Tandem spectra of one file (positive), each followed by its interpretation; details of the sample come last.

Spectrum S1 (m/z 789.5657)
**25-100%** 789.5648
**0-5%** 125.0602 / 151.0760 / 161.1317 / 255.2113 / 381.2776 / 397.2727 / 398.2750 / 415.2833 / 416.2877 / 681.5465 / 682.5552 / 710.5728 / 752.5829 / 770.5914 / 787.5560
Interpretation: [M+Na]+ of C48H78O7; probably CC(CCC(=O)O)C1CCC2C3C(O)CC4CC(OC(=O)CCC(C)C5CCC6C7CCC8CC(O)CCC8(C)C7CC(O)C56C)CCC4(C)C3CCC12C or a near isomer. Class: Steroids and steroid derivatives. tR 573 s.
Annotated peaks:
789.5648 = precursor
682.5552 = C44H74O5+•
255.2113 = C19H27+
161.1317 = C12H17+
151.0760 = C9H11O2+
125.0602 = C7H9O2+
Possible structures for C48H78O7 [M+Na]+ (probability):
CC(CCC(=O)O)C1CCC2C3C(O)CC4CC(OC(=O)CCC(C)C5CCC6C7CCC8CC(O)CCC8(C)C7CC(O)C56C)CCC4(C)C3CCC12C 17%
CC(CCC(=O)OC1CCC2(C)C(CCC3C2CC(O)C2(C)C(C(C)CCC(=O)O)CCC32)C1)C1CCC2C3CCC4CC(O)CCC4(C)C3CC(O)C12C 10%
CC(CCC(=O)OC1CCC2(C)C(C1)CC(O)C1C2CCC2(C)C(C(C)CCC(=O)O)CCC12)C1CCC2C3C(O)CC4CC(O)CCC4(C)C3CCC12C 7%
CC(CCC(=O)OC1CC2CC(O)CCC2(C)C2CCC3(C)C(C(C)CCC(=O)O)CCC3C12)C1CCC2C3C(O)CC4CC(O)CCC4(C)C3CCC12C 4%
CC(CCC(=O)OC1CCC2(C)C(CCC3C2CC(O)C2(C)C(C(C)CCC(=O)O)CCC32)C1)C1CCC2C3C(O)CC4CC(O)CCC4(C)C3CCC12C 3%
none of these 59%

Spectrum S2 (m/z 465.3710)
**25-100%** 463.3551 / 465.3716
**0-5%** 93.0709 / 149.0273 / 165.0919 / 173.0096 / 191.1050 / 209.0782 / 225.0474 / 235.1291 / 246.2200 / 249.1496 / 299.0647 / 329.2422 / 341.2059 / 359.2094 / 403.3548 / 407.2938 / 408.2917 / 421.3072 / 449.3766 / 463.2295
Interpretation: Best ion formula, uncertain: C30H50NaO2+. tR 574 s.

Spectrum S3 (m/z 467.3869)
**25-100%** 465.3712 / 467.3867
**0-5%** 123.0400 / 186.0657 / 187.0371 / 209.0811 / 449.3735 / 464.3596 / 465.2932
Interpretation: Likely formula C30H52O2 ([M+Na]+, ion C30H52NaO2+). tR 575 s.

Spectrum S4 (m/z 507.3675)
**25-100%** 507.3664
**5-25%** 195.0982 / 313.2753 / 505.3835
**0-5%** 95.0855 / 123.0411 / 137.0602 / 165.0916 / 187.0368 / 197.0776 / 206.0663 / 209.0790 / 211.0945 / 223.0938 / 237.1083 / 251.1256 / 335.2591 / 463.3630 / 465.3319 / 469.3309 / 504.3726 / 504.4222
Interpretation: Low-mass fragments fit 137.0602 C8H9O2+, 95.0855 C7H11+. tR 577 s.

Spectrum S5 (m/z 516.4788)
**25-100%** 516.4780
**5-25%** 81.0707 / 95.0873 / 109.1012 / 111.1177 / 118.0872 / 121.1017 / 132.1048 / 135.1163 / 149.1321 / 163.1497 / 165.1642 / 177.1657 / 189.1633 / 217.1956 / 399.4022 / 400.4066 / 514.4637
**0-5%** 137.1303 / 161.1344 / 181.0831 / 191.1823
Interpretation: Composition C34H62NO2+; not identified further. tR 579 s.

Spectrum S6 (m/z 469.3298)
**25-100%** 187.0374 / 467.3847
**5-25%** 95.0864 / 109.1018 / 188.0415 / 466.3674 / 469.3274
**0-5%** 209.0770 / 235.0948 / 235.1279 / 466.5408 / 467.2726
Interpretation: Low-mass fragments fit 109.1018 C8H13+, 95.0864 C7H11+. tR 581 s.

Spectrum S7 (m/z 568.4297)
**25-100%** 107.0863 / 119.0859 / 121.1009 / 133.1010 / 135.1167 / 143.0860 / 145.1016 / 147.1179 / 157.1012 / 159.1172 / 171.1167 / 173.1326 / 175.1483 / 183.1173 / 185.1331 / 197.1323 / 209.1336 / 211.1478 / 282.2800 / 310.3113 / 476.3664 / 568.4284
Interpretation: Low-mass fragments fit 173.1326 C13H17+, 171.1167 C13H15+, 159.1172 C12H15+, 157.1012 C12H13+, 145.1016 C11H13+, 143.0860 C11H11+, 135.1167 C10H15+, 133.1010 C10H13+, 121.1009 C9H13+, 119.0859 C9H11+, 107.0863 C8H11+. tR 583 s.

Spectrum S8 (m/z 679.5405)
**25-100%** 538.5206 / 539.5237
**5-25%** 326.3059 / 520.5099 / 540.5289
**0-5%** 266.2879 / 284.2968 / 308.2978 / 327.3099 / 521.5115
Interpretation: Tentatively the lipid PE-Cer 34:0;O3 (C36H75N2O7P, [M+H]+). tR 585 s.
Annotated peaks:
538.5206 = C34H68NO3+ (loss of C2H8NO4P)
520.5099 = C34H66NO2+ (loss of C2H10NO5P)
326.3059 = C20H40NO2+

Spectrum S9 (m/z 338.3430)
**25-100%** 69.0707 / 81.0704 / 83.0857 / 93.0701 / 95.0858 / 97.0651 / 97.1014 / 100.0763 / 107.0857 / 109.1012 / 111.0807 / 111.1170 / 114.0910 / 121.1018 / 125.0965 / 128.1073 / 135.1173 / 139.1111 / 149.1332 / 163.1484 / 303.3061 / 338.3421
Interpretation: Likely formula C22H43NO ([M+H]+, ion C22H44NO+). Class: Fatty Acyls. tR 586 s.
Annotated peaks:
338.3421 = precursor
303.3061 = C22H39+ (loss of H2O + NH3)
163.1484 = C12H19+ (loss of C10H25NO)
149.1332 = C11H17+ (loss of C11H27NO)
139.1111 = C9H15O+ (loss of C13H29N)
135.1173 = C10H15+
128.1073 = C7H14NO+
125.0965 = C8H13O+
121.1018 = C9H13+
114.0910 = C6H12NO+
111.1170 = C8H15+
111.0807 = C7H11O+
109.1012 = C8H13+
107.0857 = C8H11+
100.0763 = C5H10NO+
97.1014 = C7H13+
97.0651 = C6H9O+
95.0858 = C7H11+
93.0701 = C7H9+
83.0857 = C6H11+
81.0704 = C6H9+
69.0707 = C5H9+

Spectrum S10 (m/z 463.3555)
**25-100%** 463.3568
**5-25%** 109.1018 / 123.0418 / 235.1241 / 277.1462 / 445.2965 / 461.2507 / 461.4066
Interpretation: Best ion formula, uncertain: C30H48NaO2+. Another ion of the same compound would help confirm this. tR 587 s.

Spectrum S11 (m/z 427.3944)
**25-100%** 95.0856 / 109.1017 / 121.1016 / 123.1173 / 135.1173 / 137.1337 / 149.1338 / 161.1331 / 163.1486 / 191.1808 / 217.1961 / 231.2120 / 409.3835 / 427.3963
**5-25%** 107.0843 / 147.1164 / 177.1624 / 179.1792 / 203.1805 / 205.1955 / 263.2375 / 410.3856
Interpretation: Likely formula C30H50O ([M+H]+, ion C30H51O+). tR 592 s.
Annotated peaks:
427.3963 = precursor
409.3835 = C30H49+ (loss of H2O)
263.2375 = C18H31O+ (loss of C12H20)
231.2120 = C17H27+ (loss of C13H24O)
217.1961 = C16H25+
205.1955 = C15H25+
203.1805 = C15H23+
179.1792 = C13H23+
163.1486 = C12H19+
161.1331 = C12H17+
147.1164 = C11H15+
135.1173 = C10H15+
123.1173 = C9H15+
121.1016 = C9H13+
109.1017 = C8H13+
95.0856 = C7H11+

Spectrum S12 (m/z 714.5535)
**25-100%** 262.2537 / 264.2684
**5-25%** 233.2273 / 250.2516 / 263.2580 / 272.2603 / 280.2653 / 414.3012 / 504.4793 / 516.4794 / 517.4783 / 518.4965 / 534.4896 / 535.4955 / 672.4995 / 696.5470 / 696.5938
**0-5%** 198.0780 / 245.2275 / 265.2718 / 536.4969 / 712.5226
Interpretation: Tentatively the lipid HexCer 34:2;O3 (C40H75NO9, [M+H]+). tR 595 s.
Annotated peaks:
534.4896 = C34H64NO3+ (loss of C6H12O6)
517.4783 = C38H61+ (loss of C2H15NO9)
516.4794 = C34H62NO2+ (loss of C6H14O7)
504.4793 = C33H62NO2+
264.2684 = C18H34N+
262.2537 = C18H32N+
245.2275 = C18H29+
233.2273 = C17H29+

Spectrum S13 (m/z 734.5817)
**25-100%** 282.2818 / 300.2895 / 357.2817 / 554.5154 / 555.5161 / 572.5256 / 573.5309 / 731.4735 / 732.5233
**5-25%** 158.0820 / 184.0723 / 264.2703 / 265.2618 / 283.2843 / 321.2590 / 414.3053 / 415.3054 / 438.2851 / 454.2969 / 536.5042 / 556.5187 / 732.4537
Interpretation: Likely formula C40H79NO10 ([M+H]+, ion C40H80NO10+). Class: Sphingolipids. tR 596 s.
Annotated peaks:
572.5256 = C34H70NO5+ (loss of C6H10O5)
554.5154 = C34H68NO4+ (loss of C6H12O6)
536.5042 = C34H66NO3+ (loss of C6H14O7)
415.3054 = C23H43O6+
321.2590 = C24H33+
300.2895 = C18H38NO2+
184.0723 = C9H12O4+•
158.0820 = C7H12NO3+

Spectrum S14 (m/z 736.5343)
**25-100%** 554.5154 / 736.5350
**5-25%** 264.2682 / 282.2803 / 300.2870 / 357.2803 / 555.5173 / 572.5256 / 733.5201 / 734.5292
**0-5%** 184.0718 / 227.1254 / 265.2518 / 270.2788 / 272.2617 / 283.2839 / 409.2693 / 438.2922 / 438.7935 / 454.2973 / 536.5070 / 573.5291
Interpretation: Tentatively the lipid HexCer 34:2;O3 (C40H75NO9, [M+Na]+). Another ion of the same compound would help confirm this. tR 597 s.
Annotated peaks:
736.5350 = precursor
572.5256 = C34H70NO5+ (loss of C6H5NaO4)
554.5154 = C34H68NO4+ (loss of C6H7NaO5)
536.5070 = C34H66NO3+
357.2803 = C24H37O2+
282.2803 = C18H36NO+
270.2788 = C17H36NO+
264.2682 = C18H34N+
227.1254 = C10H20NaO4+

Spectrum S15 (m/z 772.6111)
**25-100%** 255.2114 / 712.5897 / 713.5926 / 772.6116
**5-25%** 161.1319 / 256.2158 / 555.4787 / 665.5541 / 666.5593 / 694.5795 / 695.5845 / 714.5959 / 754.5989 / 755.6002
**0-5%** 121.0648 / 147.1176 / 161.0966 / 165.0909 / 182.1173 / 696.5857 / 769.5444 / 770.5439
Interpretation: Precursor loses H2O to 754.5989, C2H4O2 to 712.5897. tR 601 s.

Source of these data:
Sample origin: Homo sapiens
Instrument: maXis
Preparation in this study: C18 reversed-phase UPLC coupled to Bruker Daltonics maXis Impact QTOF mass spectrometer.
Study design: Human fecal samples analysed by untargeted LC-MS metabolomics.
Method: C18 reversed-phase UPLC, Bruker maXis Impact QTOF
Material: feces
Project: ONR - Human- QTOF
Tags: human, fecal
Accession: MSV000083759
